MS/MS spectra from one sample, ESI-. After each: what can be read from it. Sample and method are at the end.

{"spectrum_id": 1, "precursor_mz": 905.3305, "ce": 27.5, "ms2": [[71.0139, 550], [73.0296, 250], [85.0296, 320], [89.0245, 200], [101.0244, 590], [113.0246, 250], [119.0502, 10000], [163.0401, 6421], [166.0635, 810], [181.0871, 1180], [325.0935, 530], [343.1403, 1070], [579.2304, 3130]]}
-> Small ions: 101.0244 C4H5O3-, 71.0139 C3H3O2-.

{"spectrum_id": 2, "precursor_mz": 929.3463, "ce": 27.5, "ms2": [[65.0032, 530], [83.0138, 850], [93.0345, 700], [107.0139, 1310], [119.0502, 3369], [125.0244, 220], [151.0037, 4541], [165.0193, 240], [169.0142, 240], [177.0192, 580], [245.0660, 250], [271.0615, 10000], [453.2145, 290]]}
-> Small ions: 93.0345 C6H5O-, 83.0138 C4H3O2-.

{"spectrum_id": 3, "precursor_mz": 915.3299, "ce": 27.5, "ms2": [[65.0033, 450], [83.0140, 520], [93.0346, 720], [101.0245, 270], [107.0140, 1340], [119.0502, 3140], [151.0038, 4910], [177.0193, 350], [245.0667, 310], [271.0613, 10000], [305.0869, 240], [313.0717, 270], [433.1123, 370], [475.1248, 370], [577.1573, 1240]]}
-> Small ions: 93.0346 C6H5O-, 83.0140 C4H3O2-.

{"spectrum_id": 4, "precursor_mz": 920.3750, "ce": 27.5, "ms2": [[83.0141, 500, "C4H3O2-"], [87.0565, 1801, "C3H7N2O-"], [88.0405, 3730, "C3H6NO2-"], [100.0404, 3049, "C4H6NO2-"], [112.0407, 1170, "C5H6NO2-"], [124.0407, 1331, "C6H6NO2-"], [126.0559, 540, "C6H8NO2-"], [127.0513, 1740, "C5H7N2O2-"], [127.0879, 560, "C6H11N2O-"], [128.0356, 4131, "C5H6NO3-"], [129.0672, 1460, "C5H9N2O2-"], [142.0511, 670, "C6H8NO3-"], [143.0831, 590, "C6H11N2O2-"], [154.0990, 2260, "C7H12N3O-"], [156.1149, 1230, "C7H14N3O-"], [171.0784, 1090, "C7H11N2O3-"], [189.0885, 640, "C7H13N2O4-"], [202.0734, 1250, "C9H8N5O-"], [216.1358, 1150, "C9H18N3O3-"], [238.1195, 1320, "C11H16N3O3-"], [282.1105, 1250], [920.3757, 10000, "precursor"]]}
-> [M-H]- of C37H59N7O20; probably (NAG)(anNAM)-AemA, CC(=O)NC1C(OC2C3COC(O3)C(NC(C)=O)C2OC(C)C(=O)NC(C)C(=O)NC(CCC(=O)NC(CCCC(N)C(=O)O)C(=O)NC(C)C(=O)O)C(=O)O)OC(CO)C(O)C1O or a near isomer. Likely class: Carboxylic acids and derivatives.
Structure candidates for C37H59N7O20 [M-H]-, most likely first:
0.27 (NAG)(anNAM)-AemA, CC(=O)NC1C(OC2C3COC(O3)C(NC(C)=O)C2OC(C)C(=O)NC(C)C(=O)NC(CCC(=O)NC(CCCC(N)C(=O)O)C(=O)NC(C)C(=O)O)C(=O)O)OC(CO)C(O)C1O
0.04 CC(=O)NC1C(OC2C3COC(O3)C(NC(C)=O)C2OC(C)C(=O)NC(C)C(=O)NC(CCC(=O)O)C(=O)NC(CCCC(N)C(=O)O)C(=O)NC(C)C(=O)O)OC(CO)C(O)C1O
0.69 not listed

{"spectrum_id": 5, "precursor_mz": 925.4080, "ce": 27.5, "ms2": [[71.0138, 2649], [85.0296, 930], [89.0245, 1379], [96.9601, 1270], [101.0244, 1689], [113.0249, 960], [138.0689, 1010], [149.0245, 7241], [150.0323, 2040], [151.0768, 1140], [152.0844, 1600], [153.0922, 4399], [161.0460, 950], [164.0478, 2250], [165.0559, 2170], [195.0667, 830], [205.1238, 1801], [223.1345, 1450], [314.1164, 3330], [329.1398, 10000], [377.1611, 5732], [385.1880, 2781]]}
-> Small ions: 161.0460 C6H9O5-, 151.0768 C9H11O2-, 113.0249 C5H5O3-, 101.0244 C4H5O3-, 89.0245 C3H5O3-, 85.0296 C4H5O2-, 71.0138 C3H3O2-.

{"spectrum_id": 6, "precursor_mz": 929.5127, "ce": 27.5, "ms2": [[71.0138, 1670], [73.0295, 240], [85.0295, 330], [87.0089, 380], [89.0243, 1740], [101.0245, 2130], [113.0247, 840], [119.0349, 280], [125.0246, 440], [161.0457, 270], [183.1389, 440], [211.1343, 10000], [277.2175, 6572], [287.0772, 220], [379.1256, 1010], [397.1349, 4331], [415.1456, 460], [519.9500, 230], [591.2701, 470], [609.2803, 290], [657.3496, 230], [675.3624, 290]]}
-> Small ions: 113.0247 C5H5O3-, 101.0245 C4H5O3-, 89.0243 C3H5O3-, 71.0138 C3H3O2-. Often a marker: 89.0243 (lactate); isomers are possible.

{"spectrum_id": 7, "precursor_mz": 901.2632, "ce": 27.5, "ms2": [[117.0347, 1240, "C8H5O-"], [161.0243, 560, "C9H5O3-"], [173.0244, 520], [175.0037, 1591], [269.0454, 720, "C15H9O5-"], [281.0452, 640, "C16H9O5-"], [283.0612, 2240, "C16H11O5-"], [293.0460, 10000, "C17H9O5-"], [311.0567, 4900, "C17H11O6-"], [314.0439, 450], [323.0551, 1010, "C18H11O6-"], [341.0675, 590, "C18H13O7-"], [457.1166, 470], [737.1945, 490, "C33H37O19- (loss of C6H12O5)"], [901.2606, 1830, "precursor"]]}
-> C39H49O24-; most likely C39H50O24 as [M-H]-. No structure assigned. Likely class: Flavonoids.

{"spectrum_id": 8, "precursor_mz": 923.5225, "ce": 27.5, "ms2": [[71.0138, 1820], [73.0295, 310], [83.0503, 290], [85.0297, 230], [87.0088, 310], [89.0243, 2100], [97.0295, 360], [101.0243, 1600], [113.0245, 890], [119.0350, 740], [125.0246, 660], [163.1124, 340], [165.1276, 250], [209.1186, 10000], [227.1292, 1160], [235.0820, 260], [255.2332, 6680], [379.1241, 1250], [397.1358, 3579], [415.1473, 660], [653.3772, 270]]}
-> Small ions: 125.0246 C6H5O3-, 119.0350 C4H7O4-, 113.0245 C5H5O3-, 101.0243 C4H5O3-, 89.0243 C3H5O3-, 71.0138 C3H3O2-. Often a marker: 89.0243 (lactate); isomers are possible.

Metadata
Species named by the depositors: Cycas revoluta
Mass spectrometer: Q Exactive
Data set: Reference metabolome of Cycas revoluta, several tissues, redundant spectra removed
